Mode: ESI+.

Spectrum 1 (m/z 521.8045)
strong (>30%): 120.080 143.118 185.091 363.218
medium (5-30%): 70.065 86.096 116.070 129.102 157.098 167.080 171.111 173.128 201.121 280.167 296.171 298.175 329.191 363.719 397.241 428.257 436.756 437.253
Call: Fragments with one fitting formula: 143.118 C7H15N2O+, 129.102 C6H13N2O+, 116.070 C5H10NO2+, 86.096 C5H12N+, 70.065 C4H8N+. Formula: undetermined. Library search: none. Observed at 4.0 min.

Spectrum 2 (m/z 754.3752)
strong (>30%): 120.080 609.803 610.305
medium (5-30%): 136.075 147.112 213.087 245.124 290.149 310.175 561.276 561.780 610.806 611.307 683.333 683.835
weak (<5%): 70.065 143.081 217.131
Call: Fragments with one fitting formula: 147.112 C6H15N2O2+, 120.080 C8H10N+. Possible markers: 120.080 (phenylalanine immonium). Formula: undetermined. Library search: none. Observed at 4.1 min.

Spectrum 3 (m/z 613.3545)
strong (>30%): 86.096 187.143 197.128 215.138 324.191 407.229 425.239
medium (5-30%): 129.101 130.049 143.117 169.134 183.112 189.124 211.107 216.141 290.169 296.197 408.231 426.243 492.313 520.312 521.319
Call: Fragments: 425.239 C20H33N4O6+, 215.138 C10H19N2O3+, 187.143 C9H19N2O2+, 86.096 C5H12N+. Ion C28H49N6O9+, likely [M+H]+ of C28H48N6O9; structure open. Observed at 4.1 min.

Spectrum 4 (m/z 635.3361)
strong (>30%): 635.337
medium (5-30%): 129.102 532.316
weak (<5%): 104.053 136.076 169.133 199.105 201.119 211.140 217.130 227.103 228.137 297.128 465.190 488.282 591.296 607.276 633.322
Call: Best ion formula, uncertain: C28H48N6NaO9+. This ion alone may not settle the call. Observed at 4.2 min.

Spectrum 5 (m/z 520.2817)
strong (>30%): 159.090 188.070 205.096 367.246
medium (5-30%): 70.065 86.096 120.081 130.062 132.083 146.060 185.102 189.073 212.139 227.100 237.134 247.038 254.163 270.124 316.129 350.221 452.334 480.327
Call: Fragments with one fitting formula: 120.081 C8H10N+, 86.096 C5H12N+, 70.065 C4H8N+. Possible markers: 120.081 (phenylalanine immonium), 86.096 (leucine or isoleucine immonium). Formula: undetermined. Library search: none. Observed at 4.2 min.

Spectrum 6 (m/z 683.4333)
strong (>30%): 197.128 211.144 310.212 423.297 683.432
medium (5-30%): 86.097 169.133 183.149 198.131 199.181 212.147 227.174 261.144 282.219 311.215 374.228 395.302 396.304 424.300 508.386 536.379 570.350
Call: Ion C33H59N6O9+, likely [M+H]+ of C33H58N6O9; structure open. Class: Polypeptides. Observed at 4.2 min.

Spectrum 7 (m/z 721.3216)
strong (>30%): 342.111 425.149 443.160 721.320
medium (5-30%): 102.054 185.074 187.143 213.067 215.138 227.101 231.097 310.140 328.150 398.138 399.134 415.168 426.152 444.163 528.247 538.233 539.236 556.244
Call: Fragments with one fitting formula: 102.054 C4H8NO2+. Formula: undetermined. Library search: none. Observed at 4.2 min.

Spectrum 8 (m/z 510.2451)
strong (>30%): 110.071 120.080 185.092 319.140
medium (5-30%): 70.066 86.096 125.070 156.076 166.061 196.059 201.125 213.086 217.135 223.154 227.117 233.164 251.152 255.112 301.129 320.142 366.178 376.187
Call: Fragments with one fitting formula: 156.076 C6H10N3O2+, 120.080 C8H10N+, 110.071 C5H8N3+, 86.096 C5H12N+, 70.066 C4H8N+. Possible markers: 120.080 (phenylalanine immonium), 110.071 (histidine immonium). Formula: undetermined. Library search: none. Observed at 4.2 min.

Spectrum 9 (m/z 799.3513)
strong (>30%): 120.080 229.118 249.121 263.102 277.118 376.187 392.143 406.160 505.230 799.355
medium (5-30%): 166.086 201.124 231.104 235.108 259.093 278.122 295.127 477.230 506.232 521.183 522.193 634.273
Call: Fragments with one fitting formula: 120.080 C8H10N+. Possible markers: 120.080 (phenylalanine immonium). Formula: undetermined. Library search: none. Observed at 4.3 min.

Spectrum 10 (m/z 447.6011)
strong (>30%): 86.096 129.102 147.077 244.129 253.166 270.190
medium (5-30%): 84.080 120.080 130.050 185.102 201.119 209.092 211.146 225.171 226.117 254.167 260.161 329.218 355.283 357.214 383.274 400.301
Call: Fragments with one fitting formula: 130.050 C5H8NO3+, 129.102 C6H13N2O+, 86.096 C5H12N+, 84.080 C5H10N+. Possible markers: 86.096 (leucine or isoleucine immonium). Formula: undetermined. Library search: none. Observed at 4.3 min.

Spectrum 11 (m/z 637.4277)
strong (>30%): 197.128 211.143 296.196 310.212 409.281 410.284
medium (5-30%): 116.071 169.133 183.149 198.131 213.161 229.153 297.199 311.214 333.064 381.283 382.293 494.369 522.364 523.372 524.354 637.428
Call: Fragment formulas: 522.364 C27H48N5O5+, 409.281 C21H37N4O4+, 310.212 C16H28N3O3+, 296.196 C15H26N3O3+, 211.143 C11H19N2O2+, 197.128 C10H17N2O2+. Ion C32H57N6O7+, likely [M+H]+ of C32H56N6O7; structure open. Class: Polypeptides. Observed at 4.3 min.

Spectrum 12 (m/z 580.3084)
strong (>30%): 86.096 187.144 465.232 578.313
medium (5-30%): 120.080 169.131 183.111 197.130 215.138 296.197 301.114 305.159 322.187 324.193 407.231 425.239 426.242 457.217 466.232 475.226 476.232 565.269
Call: Fragments with one fitting formula: 120.080 C8H10N+, 86.096 C5H12N+. Possible markers: 86.096 (leucine or isoleucine immonium). Formula: undetermined. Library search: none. Observed at 4.4 min.

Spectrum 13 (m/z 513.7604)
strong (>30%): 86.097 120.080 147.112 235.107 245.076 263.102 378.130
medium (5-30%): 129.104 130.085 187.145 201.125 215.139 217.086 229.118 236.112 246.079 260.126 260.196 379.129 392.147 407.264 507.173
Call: Fragments with one fitting formula: 147.112 C6H15N2O2+, 120.080 C8H10N+, 86.097 C5H12N+. Possible markers: 120.080 (phenylalanine immonium), 86.097 (leucine or isoleucine immonium). Formula: undetermined. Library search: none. Observed at 4.4 min.

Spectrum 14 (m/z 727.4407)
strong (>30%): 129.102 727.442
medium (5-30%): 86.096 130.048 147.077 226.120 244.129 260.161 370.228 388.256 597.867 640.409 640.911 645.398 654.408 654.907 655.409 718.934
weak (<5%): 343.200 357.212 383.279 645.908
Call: Fragments with one fitting formula: 86.096 C5H12N+. Formula: undetermined. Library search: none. Observed at 4.4 min.

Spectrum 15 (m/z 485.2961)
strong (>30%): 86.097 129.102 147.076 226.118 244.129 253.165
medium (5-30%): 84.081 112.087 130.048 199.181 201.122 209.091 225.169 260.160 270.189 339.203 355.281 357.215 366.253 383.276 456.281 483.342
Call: Fragments with one fitting formula: 147.076 C5H11N2O3+, 86.097 C5H12N+, 84.081 C5H10N+. Possible markers: 86.097 (leucine or isoleucine immonium), 84.081 (lysine or pipecolate immonium). Formula: undetermined. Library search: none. Observed at 4.5 min.

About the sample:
Source given for the study: food metagenome
Mass spectrometer: maXis
Sample metadata: extract: ethanol-water (19:1); material: ground meat; method: C18 RP-UHPLC, positive ESI, maXis Impact; strain: conventional ground beef
Study: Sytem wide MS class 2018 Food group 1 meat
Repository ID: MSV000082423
